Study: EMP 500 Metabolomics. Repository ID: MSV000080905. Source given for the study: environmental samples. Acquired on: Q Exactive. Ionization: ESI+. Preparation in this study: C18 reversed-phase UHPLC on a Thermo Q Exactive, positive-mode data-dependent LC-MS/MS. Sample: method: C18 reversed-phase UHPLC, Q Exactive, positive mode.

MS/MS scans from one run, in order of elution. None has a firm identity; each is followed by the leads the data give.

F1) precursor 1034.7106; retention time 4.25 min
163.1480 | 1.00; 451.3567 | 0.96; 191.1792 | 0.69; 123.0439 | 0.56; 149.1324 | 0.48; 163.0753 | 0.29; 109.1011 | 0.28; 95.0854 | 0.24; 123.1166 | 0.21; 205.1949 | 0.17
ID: Assigned ions: 451.3567 C31H47O2+, 191.1792 C14H23+, 163.1480 C12H19+. Ion formula probably C58H100NO14+. Confidence 0.61.

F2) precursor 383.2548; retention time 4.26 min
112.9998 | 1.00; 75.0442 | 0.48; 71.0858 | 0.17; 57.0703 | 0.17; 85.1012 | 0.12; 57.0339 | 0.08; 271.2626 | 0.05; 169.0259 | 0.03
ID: Low-mass fragments fit 85.1012 C6H13+, 75.0442 C3H7O2+, 71.0858 C5H11+, 57.0703 C4H9+, 57.0339 C3H5O+. Ranked ion formulas (unconfirmed): C18H40O6P+ 0.59; C23H36NaO3+ 0.13. If right, neutral C18H39O6P, [M+H]+.

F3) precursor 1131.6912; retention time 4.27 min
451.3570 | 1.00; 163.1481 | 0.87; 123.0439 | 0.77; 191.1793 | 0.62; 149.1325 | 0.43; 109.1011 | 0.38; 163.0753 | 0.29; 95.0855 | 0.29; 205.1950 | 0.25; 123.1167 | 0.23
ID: Low-mass fragments fit 163.1481 C12H19+, 149.1325 C11H17+, 123.1167 C9H15+, 109.1011 C8H13+, 95.0855 C7H11+.

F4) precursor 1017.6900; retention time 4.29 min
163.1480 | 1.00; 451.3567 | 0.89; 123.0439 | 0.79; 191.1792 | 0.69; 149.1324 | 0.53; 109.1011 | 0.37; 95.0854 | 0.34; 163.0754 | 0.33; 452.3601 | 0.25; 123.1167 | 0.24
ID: Low-mass fragments fit 163.1480 C12H19+, 149.1324 C11H17+, 123.1167 C9H15+, 109.1011 C8H13+, 95.0854 C7H11+.

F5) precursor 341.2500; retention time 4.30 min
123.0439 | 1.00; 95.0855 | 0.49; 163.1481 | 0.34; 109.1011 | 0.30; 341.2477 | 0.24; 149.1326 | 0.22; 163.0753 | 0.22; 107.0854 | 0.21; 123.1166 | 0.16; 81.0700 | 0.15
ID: Low-mass fragments fit 163.1481 C12H19+, 149.1326 C11H17+, 123.1166 C9H15+, 109.1011 C8H13+, 107.0854 C8H11+, 95.0855 C7H11+, 81.0700 C6H9+. Ranked ion formulas (unconfirmed): C20H37O2S+ 0.42.

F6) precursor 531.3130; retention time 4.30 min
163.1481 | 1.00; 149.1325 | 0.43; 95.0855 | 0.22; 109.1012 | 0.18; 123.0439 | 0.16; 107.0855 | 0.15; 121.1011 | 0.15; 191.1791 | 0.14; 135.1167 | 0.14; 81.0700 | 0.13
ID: Fragments: 163.1481 C12H19+, 149.1325 C11H17+, 123.0439 C7H7O2+, 109.1012 C8H13+, 107.0855 C8H11+, 95.0855 C7H11+. Ion formula probably C31H47O5S+. Class: Prenol lipids. Confidence 0.78.

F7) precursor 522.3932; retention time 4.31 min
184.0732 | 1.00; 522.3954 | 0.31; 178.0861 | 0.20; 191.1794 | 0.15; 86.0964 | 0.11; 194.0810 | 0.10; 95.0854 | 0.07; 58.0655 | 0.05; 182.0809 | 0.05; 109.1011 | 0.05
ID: Low-mass fragments fit 95.0854 C7H11+, 86.0964 C5H12N+, 58.0655 C3H8N+. Ranked ion formulas (unconfirmed): C27H57NO6P+ 0.11.

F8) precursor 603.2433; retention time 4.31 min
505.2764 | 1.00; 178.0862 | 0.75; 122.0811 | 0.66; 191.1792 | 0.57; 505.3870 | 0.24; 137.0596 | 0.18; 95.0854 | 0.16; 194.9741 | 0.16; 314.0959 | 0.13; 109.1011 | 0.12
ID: Low-mass fragments fit 122.0811 C4H12NO3+, 109.1011 C8H13+, 95.0854 C7H11+.
